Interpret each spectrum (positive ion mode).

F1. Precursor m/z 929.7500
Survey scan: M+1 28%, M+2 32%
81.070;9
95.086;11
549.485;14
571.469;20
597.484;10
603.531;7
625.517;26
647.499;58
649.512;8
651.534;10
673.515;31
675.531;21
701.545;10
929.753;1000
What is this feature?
Tentative composition C59H102NaO6+. Estimated probability 0.76. RT 1028 s. CE 25.
Fragment ions: 929.753 C59H102NaO6+ (precursor); 625.517 C39H70NaO4+; 603.531 C37H72NaO4+; 597.484 C37H66NaO4+; 571.469 C35H64NaO4+; 549.485 C33H66NaO4+; 95.086 C7H11+; 81.070 C6H9+

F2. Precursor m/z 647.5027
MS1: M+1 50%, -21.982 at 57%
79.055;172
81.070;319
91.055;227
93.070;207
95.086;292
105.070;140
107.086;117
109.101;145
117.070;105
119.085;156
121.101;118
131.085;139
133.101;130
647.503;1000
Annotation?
Ion C43H67O4+, likely [M+H-H2O]+ of C43H68O5; structure open. Estimated probability 0.86. RT 1028 s. CE 25.
Fragment ions: 647.503 C43H67O4+ (precursor); 133.101 C10H13+; 131.085 C10H11+; 121.101 C9H13+; 119.085 C9H11+; 117.070 C9H9+; 109.101 C8H13+; 107.086 C8H11+; 105.070 C8H9+; 95.086 C7H11+; 93.070 C7H9+; 91.055 C7H7+; 81.070 C6H9+; 79.055 C6H7+

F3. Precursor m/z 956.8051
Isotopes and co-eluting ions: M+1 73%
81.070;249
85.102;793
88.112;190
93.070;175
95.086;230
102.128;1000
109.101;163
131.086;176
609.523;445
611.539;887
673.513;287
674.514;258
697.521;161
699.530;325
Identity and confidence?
Tentative composition C63H106NO5+. Another ion of the same compound would help confirm this. Estimated probability 0.66. RT 1027 s. CE 25.
Fragment ions: 674.514 C44H68NO4+; 611.539 C41H71O3+; 609.523 C41H69O3+; 131.086 C10H11+; 109.101 C8H13+; 102.128 C6H16N+; 95.086 C7H11+; 93.070 C7H9+; 88.112 C5H14N+; 85.102 C6H13+; 81.070 C6H9+

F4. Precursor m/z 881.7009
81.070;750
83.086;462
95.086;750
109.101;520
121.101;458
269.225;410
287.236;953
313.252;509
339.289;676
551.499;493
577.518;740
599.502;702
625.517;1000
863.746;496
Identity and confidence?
Tentative composition C54H98KO6+. The spectrum may be mixed. RT 1030 s. CE 25.
Fragment ions: 625.517 C36H74KO5+; 599.502 C39H67O4+; 577.518 C37H69O4+; 339.289 C21H39O3+; 313.252 C22H33O+; 287.236 C20H31O+; 121.101 C9H13+; 109.101 C8H13+; 95.086 C7H11+; 83.086 C6H11+; 81.070 C6H9+

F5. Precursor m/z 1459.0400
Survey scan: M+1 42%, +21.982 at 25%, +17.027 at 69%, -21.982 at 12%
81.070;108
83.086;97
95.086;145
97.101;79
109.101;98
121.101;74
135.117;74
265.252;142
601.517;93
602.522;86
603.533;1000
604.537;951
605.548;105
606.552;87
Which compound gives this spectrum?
The ion is C81H151O17P2+. What was isolated is the M+1 isotope of that ion. RT 1028 s. CE 25.

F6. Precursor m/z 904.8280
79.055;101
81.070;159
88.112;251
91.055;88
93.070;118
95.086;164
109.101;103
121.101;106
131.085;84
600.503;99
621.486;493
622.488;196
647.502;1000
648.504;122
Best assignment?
By mass alone: 131.085 C10H11+, 121.101 C9H13+, 109.101 C8H13+, 95.086 C7H11+, 93.070 C7H9+, 91.055 C7H7+, 88.112 C5H14N+, 81.070 C6H9+, 79.055 C6H7+. The spectrum may be mixed. RT 1029 s. CE 25.

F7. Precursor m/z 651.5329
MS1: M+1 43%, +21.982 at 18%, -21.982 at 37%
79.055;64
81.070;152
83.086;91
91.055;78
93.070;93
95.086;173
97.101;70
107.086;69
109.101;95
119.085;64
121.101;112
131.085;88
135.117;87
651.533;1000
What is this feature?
Ion C43H71O4+, likely [M+H-H2O]+ of C43H72O5; structure open. Class: Glycerolipids. Estimated probability 0.88. RT 1030 s. CE 25.
Fragment ions: 651.533 C43H71O4+ (precursor); 135.117 C10H15+; 131.085 C10H11+; 121.101 C9H13+; 119.085 C9H11+; 109.101 C8H13+; 107.086 C8H11+; 97.101 C7H13+; 95.086 C7H11+; 93.070 C7H9+; 91.055 C7H7+; 83.086 C6H11+; 81.070 C6H9+; 79.055 C6H7+

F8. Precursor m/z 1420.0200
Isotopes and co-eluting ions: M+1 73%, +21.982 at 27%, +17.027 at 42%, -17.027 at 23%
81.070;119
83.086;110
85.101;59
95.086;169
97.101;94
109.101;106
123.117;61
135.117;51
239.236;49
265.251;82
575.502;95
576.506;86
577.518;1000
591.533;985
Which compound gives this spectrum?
By mass alone: 135.117 C10H15+, 123.117 C9H15+, 109.101 C8H13+, 97.101 C7H13+, 95.086 C7H11+, 85.101 C6H13+, 83.086 C6H11+, 81.070 C6H9+. RT 1029 s. CE 25.

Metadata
Source: Homo sapiens
Acquired on: ABI Sciex 6600 TripleTOF
This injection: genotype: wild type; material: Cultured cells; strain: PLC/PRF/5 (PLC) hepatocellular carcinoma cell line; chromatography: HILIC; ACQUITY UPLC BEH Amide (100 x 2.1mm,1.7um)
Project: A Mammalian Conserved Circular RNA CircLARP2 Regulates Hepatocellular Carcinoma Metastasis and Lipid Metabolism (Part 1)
